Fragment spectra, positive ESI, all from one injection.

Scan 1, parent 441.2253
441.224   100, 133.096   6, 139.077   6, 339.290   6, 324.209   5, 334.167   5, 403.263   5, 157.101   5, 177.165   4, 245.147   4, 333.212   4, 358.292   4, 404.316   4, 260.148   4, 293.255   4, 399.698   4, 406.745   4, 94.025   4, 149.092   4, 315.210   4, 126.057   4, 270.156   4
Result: Tentative composition C24H34NaO6+. A better scan would help confirm this. It comes off at 8.1 min.

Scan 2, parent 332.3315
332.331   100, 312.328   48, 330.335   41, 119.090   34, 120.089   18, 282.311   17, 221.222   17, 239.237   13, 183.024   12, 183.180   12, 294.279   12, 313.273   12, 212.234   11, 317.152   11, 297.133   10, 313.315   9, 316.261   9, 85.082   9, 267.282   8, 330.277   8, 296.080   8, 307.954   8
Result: Tentative composition C23H42N+. A better scan would help confirm this. Much of the strong signal is not assigned to this ion. It comes off at 8.1 min.

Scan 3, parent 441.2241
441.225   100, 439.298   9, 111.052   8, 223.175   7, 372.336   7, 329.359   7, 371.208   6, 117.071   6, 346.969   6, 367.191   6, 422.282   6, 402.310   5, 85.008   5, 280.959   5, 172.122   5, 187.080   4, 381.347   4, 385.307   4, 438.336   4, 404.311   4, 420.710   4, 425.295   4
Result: Tentative composition C24H34NaO6+. A better scan would help confirm this. It comes off at 8.1 min.

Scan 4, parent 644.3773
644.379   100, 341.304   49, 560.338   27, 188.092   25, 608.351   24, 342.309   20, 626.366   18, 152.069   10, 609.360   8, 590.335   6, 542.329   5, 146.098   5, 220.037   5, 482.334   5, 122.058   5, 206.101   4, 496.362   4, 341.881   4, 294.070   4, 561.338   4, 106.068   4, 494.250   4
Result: Tentative composition C29H59NO12P+. A better scan would help confirm this. It comes off at 8.1 min.

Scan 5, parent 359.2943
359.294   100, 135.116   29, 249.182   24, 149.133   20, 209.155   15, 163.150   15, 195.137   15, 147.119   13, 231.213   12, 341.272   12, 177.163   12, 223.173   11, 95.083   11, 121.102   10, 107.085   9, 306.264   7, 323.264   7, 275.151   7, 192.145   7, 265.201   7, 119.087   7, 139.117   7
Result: Ion formula C24H39O2+; adduct and structure open. It comes off at 8.2 min.

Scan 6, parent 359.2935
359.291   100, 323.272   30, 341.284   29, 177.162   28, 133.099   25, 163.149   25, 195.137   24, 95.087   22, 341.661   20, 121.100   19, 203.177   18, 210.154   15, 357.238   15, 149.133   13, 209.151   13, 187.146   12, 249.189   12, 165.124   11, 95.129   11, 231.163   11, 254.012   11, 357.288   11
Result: Neutral losses: H2O to 341.284, 2 H2O to 323.272. No confident formula. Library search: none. It comes off at 8.2 min.

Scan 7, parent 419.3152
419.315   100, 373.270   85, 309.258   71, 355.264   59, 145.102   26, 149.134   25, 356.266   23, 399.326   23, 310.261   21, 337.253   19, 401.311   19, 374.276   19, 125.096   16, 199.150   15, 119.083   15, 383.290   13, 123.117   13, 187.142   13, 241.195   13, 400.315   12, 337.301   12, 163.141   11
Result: Ion formula C26H43O4+; adduct and structure open. It comes off at 8.2 min.

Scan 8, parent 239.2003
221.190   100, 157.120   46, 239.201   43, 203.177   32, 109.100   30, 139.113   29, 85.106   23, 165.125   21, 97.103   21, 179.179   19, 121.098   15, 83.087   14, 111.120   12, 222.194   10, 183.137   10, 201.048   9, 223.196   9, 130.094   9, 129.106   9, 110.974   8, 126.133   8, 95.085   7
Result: Ion formula C15H27O2+; adduct and structure open. A better scan would help confirm this. Much of the strong signal is not assigned to this ion. It comes off at 8.2 min.

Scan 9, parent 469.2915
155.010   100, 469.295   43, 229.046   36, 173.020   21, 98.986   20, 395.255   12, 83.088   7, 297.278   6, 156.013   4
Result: Tentatively the lipid LPG O-16:1 (C22H45O8P, [M+H]+). A better scan would help confirm this. Estimated probability 0.54. It comes off at 8.2 min.
Annotated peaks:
- 155.010 = C3H8O5P+
- 229.046 = C6H14O7P+
- 297.278 = C19H37O2+
- 395.255 = C19H40O6P+ (C3H6O2 lost)
- 469.295 = precursor

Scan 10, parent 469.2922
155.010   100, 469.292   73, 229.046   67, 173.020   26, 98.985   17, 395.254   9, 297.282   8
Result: Tentatively the lipid LPG O-16:1 (C22H45O8P, [M+H]+). A better scan would help confirm this. Estimated probability 0.54. It comes off at 8.2 min.
Annotated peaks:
- 98.985 = H4O4P+
- 155.010 = C3H8O5P+
- 395.254 = C19H40O6P+ (C3H6O2 lost)
- 469.292 = precursor

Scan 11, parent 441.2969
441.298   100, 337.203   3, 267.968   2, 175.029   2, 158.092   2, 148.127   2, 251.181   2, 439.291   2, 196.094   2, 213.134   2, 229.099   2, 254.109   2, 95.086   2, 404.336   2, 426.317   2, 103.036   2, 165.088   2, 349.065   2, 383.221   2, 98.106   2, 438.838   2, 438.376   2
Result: Ion formula C26H42NaO4+; adduct and structure open. This ion alone may not settle the call. It comes off at 8.2 min.

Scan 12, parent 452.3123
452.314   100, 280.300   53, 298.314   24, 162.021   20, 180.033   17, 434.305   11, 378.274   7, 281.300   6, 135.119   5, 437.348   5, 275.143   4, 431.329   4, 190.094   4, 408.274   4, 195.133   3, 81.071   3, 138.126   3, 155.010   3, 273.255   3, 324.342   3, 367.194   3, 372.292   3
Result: Tentative composition C22H47NO6P+. Estimated probability 0.81. It comes off at 8.2 min.
Annotated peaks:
- 155.010 = C3H8O5P+
- 280.300 = C19H38N+
- 452.314 = precursor

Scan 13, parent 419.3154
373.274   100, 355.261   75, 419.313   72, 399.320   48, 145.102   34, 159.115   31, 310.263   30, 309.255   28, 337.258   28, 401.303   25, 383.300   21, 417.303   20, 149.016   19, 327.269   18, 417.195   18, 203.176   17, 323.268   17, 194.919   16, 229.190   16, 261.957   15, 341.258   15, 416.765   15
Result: Neutral losses: C2H6O to 373.274. By mass alone: 145.102 C11H13+. No confident formula. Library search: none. It comes off at 8.2 min.

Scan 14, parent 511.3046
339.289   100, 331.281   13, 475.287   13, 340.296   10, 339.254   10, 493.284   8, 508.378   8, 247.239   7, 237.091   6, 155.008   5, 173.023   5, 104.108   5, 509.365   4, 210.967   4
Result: Tentative composition C31H43O6+. It comes off at 8.3 min.

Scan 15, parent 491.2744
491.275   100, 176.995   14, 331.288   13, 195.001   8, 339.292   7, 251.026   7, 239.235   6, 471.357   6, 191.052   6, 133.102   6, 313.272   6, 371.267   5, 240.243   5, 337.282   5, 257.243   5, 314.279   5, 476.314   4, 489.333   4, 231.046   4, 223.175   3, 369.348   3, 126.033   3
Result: Tentative composition C22H45NaO8P+. A better scan would help confirm this. It comes off at 8.3 min.

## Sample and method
Species: Mus musculus
Acquired on: maXis
Sample: treatment: high-fat diet; time: 11 months; method: reverse phase C18, ESI positive, maXis Impact HD; strain: C57Bl/6; antibiotics: none; material: feces; extract: ethanol-water (9:1); health: Colon, NASH, obese, no IgA; genotype: Iga knockout
Project: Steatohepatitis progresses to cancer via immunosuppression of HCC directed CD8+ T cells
